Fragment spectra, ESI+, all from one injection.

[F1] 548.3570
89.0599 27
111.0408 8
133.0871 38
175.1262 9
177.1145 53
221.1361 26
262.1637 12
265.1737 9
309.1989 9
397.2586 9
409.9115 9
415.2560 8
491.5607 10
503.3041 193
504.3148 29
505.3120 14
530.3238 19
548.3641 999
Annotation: Tentative composition C24H54NO12+. Likely class: Organooxygen compounds. A better scan would help confirm this. Retention time: 2.8 min.
Peak formulas, by exact mass: 89.0599 C4H9O2+; 133.0871 C6H13O3+; 221.1361 C10H21O5+; 262.1637 C12H24NO5+; 503.3041 C22H47O12+ (C2H7N lost); 548.3641 C24H54NO12+ (precursor)

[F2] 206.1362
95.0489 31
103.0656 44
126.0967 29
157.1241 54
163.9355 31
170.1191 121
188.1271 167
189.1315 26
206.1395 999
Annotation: Composition C9H20NO4+; not identified further. A better scan would help confirm this. Retention time: 2.8 min.
Peak formulas, by exact mass: 95.0489 C6H7O+; 170.1191 C9H16NO2+ (2 H2O lost); 188.1271 C9H18NO3+ (H2O lost); 206.1395 C9H20NO4+ (precursor)
Structure candidates for C9H19NO4 [M+H]+, most likely first: Dexpanthenol, CC(C)(CO)C(O)C(=O)NCCCO: 0.14; 2-propylazepane-3,4,5,6-tetrol, CCCC1NCC(O)C(O)C(O)C1O: 0.09; CCCC(O)C1NC(CO)C(O)C1O: 0.07; 2-(hydroxymethyl)-6-propylpiperidine-3,4,5-triol, CCCC1NC(CO)C(O)C(O)C1O: 0.06; none of these: 0.64

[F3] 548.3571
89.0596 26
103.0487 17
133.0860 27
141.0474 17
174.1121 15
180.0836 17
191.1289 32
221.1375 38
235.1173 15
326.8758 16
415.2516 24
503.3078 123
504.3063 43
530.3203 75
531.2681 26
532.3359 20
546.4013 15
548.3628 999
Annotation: Tentative composition C24H54NO12+. A better scan would help confirm this. Retention time: 2.8 min.
Peak formulas, by exact mass: 89.0596 C4H9O2+; 133.0860 C6H13O3+; 174.1121 C8H16NO3+; 191.1289 C9H19O4+; 221.1375 C10H21O5+; 235.1173 C10H19O6+; 415.2516 C18H39O10+; 503.3078 C22H47O12+ (C2H7N lost); 504.3063 C21H46NO12+ (C3H8 lost); 532.3359 C23H50NO12+ (CH4 lost); 548.3628 C24H54NO12+ (precursor)

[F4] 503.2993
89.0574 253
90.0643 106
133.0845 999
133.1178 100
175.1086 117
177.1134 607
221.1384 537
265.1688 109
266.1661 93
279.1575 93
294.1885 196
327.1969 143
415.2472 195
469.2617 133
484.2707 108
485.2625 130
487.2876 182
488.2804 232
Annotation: Likely undecaethylene glycol, OCCOCCOCCOCCOCCOCCOCCOCCOCCOCCOCCO (C22H46O12, [M+H]+). Likely class: Organooxygen compounds. A better scan would help confirm this. Retention time: 2.8 min.
Peak formulas, by exact mass: 133.0845 C6H13O3+; 177.1134 C8H17O4+; 221.1384 C10H21O5+; 469.2617 C21H41O11+ (CH6O lost)
Structure candidates for C22H46O12 [M+H]+, most likely first: undecaethylene glycol, OCCOCCOCCOCCOCCOCCOCCOCCOCCOCCOCCO: 0.77; none of these: 0.23

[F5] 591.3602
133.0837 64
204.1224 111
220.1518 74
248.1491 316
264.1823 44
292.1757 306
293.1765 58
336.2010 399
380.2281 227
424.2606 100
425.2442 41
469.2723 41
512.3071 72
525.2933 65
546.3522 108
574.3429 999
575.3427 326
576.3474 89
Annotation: Tentative composition C26H55O14+. A better scan would help confirm this. Much of the strong signal is not assigned to this ion. Retention time: 2.8 min.

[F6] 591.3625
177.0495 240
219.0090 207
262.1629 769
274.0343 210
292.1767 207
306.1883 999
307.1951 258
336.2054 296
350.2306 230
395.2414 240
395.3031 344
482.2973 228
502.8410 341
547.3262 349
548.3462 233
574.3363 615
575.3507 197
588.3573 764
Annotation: Tentative composition C26H55O14+. A better scan would help confirm this. Much of the strong signal is not assigned to this ion. Retention time: 2.8 min.

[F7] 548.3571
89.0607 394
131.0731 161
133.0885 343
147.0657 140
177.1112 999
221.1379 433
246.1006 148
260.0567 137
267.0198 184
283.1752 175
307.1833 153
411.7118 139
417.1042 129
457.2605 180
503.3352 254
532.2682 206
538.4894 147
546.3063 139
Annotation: Precursor loses CH3NO to 503.3352. By mass alone: 89.0607 C4H9O2+. Retention time: 2.8 min.

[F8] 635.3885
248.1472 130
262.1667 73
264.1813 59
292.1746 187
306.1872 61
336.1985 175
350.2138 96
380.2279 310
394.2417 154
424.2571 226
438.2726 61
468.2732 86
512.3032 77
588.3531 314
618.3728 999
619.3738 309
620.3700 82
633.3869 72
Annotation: Tentative composition C28H59O15+. A better scan would help confirm this. Much of the strong signal is not assigned to this ion. Retention time: 2.9 min.

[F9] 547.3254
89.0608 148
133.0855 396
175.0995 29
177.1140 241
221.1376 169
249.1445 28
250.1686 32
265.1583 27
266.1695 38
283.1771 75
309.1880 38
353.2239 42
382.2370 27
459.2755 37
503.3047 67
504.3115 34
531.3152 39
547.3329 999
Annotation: [M+H]+ of C24H50O13; best candidate, uncertain: dodecaethylene glycol, OCCOCCOCCOCCOCCOCCOCCOCCOCCOCCOCCOCCO. Likely class: Organooxygen compounds. Retention time: 2.9 min.
Peak formulas, by exact mass: 89.0608 C4H9O2+; 133.0855 C6H13O3+; 221.1376 C10H21O5+; 265.1583 C19H21O+; 283.1771 C12H27O7+; 309.1880 C14H29O7+; 459.2755 C20H43O11+ (C4H8O2 lost); 503.3047 C22H47O12+ (C2H4O lost); 547.3329 C24H51O13+ (precursor)
Structure candidates for C24H50O13 [M+H]+, most likely first: dodecaethylene glycol, OCCOCCOCCOCCOCCOCCOCCOCCOCCOCCOCCOCCO: 0.68; none of these: 0.32

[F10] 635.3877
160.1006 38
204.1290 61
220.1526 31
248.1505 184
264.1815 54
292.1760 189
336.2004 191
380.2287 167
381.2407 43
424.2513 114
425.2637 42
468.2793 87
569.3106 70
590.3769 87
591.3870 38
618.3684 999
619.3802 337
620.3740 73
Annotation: Tentative composition C28H59O15+. A better scan would help confirm this. Retention time: 2.9 min.

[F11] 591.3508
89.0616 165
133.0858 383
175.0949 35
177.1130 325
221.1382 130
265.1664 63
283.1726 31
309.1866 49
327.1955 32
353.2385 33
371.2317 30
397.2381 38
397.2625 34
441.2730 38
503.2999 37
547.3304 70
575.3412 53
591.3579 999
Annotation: Likely HO-PEG13-OH, OCCOCCOCCOCCOCCOCCOCCOCCOCCOCCOCCOCCOCCO (C26H54O14, [M+H]+). A better scan would help confirm this. Retention time: 2.9 min.
Peak formulas, by exact mass: 133.0858 C6H13O3+; 175.0949 C8H15O4+; 177.1130 C8H17O4+; 221.1382 C10H21O5+; 265.1664 C12H25O6+; 283.1726 C12H27O7+; 309.1866 C21H25O2+; 397.2381 C18H37O9+; 441.2730 C20H41O10+; 503.2999 C22H47O12+ (C4H8O2 lost); 547.3304 C24H51O13+ (C2H4O lost); 591.3579 C26H55O14+ (precursor)
Structure candidates for C26H54O14 [M+H]+, most likely first: HO-PEG13-OH, OCCOCCOCCOCCOCCOCCOCCOCCOCCOCCOCCOCCOCCO: 0.76; none of these: 0.24

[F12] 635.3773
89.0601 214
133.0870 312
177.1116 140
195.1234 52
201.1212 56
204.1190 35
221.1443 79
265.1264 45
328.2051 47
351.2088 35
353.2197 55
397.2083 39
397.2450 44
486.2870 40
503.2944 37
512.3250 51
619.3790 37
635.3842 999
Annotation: [M+H]+ of C28H58O15; best candidate, uncertain: HO-PEG14-OH, OCCOCCOCCOCCOCCOCCOCCOCCOCCOCCOCCOCCOCCOCCO. Retention time: 3.0 min.
Peak formulas, by exact mass: 89.0601 C4H9O2+; 133.0870 C6H13O3+; 177.1116 C8H17O4+; 195.1234 C8H19O5+; 265.1264 C11H21O7+; 353.2197 C16H33O8+; 397.2450 C18H37O9+; 635.3842 C28H59O15+ (precursor)
Structure candidates for C28H58O15 [M+H]+, most likely first: HO-PEG14-OH, OCCOCCOCCOCCOCCOCCOCCOCCOCCOCCOCCOCCOCCOCCO: 0.56; none of these: 0.44

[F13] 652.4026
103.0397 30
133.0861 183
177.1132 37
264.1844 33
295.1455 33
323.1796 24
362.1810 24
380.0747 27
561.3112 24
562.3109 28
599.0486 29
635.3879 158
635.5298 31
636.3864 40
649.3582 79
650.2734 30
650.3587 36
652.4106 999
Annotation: Tentative composition C28H62NO15+. A better scan would help confirm this. Retention time: 3.0 min.
Peak formulas, by exact mass: 103.0397 C4H7O3+; 133.0861 C6H13O3+; 177.1132 C8H17O4+; 295.1455 C23H19+; 323.1796 C25H23+; 635.3879 C28H59O15+ (NH3 lost); 636.3864 C27H58NO15+ (CH4 lost); 652.4106 C28H62NO15+ (precursor)

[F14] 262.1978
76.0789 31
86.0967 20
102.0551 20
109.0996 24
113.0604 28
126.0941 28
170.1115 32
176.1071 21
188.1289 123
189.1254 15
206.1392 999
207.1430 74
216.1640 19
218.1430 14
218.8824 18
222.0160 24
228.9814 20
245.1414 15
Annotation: Likely formula C13H27NO4 ([M+H]+, ion C13H28NO4+). Retention time: 3.1 min.
Peak formulas, by exact mass: 188.1289 C9H18NO3+ (C4H10O lost); 206.1392 C9H20NO4+ (C4H8 lost)

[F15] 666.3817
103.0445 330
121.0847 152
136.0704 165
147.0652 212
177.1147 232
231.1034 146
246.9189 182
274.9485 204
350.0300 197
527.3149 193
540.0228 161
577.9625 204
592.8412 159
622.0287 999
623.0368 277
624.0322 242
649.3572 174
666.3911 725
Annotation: Precursor loses NH3 to 649.3572. By mass alone: 121.0847 C5H13O3+. Retention time: 3.1 min.

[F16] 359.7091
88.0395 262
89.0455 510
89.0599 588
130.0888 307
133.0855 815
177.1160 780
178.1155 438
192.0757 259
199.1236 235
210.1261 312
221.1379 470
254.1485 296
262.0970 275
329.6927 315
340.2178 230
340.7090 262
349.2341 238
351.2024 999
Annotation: By mass alone: 89.0599 C4H9O2+, 88.0395 C3H6NO2+. Retention time: 3.1 min.

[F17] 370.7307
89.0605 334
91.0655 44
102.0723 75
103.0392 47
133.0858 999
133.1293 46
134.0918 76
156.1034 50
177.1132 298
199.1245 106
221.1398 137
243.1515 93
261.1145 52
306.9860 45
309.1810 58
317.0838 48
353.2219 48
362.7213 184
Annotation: By mass alone: 156.1034 C8H14NO2+, 89.0605 C4H9O2+. Retention time: 3.1 min.

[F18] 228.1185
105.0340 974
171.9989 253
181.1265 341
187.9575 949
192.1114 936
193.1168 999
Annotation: Tentative composition C9H19NNaO4+. This ion alone may not settle the call. Retention time: 3.2 min.

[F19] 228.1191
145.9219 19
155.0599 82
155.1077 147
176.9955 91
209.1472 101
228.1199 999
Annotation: Tentative composition C9H19NNaO4+. This ion alone may not settle the call. Retention time: 3.2 min.

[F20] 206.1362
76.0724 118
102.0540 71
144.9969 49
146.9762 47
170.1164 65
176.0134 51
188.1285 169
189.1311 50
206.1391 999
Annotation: Likely Dexpanthenol, CC(C)(CO)C(O)C(=O)NCCCO or a close isomer (C9H19NO4, [M+H]+). Retention time: 3.3 min.

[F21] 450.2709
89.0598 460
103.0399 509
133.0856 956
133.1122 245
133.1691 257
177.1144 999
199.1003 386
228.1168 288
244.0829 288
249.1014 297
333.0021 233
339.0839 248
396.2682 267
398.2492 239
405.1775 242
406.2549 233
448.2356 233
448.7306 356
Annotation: By mass alone: 89.0598 C4H9O2+. Retention time: 3.4 min.

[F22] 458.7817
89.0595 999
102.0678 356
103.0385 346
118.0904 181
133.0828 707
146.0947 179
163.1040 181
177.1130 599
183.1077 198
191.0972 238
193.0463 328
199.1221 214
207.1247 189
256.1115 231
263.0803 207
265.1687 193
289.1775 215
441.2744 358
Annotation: By mass alone: 103.0385 C4H7O3+, 89.0595 C4H9O2+. Retention time: 3.4 min.

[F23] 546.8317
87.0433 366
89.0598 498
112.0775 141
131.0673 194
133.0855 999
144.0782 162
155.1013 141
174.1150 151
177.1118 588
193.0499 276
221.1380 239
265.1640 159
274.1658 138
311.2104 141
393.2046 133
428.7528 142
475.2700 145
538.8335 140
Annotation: By mass alone: 89.0598 C4H9O2+, 87.0433 C4H7O2+. Retention time: 3.5 min.

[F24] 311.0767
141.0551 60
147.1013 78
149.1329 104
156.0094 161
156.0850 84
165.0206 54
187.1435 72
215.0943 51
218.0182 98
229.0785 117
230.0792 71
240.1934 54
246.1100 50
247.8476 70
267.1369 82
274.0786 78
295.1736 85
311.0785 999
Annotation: Tentative composition C12H15N4O4S+. A better scan would help confirm this. Retention time: 3.5 min.

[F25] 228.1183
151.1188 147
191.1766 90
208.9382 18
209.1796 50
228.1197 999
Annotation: Tentative composition C9H19NNaO4+. This ion alone may not settle the call. Retention time: 3.6 min.

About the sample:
Species: Homo sapiens
MS platform: maXis
Preparation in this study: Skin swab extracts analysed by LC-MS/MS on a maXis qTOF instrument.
This injection: material: skin swab extract
Dataset: skin swabs
Tags: skin swabs, lesions
Accession: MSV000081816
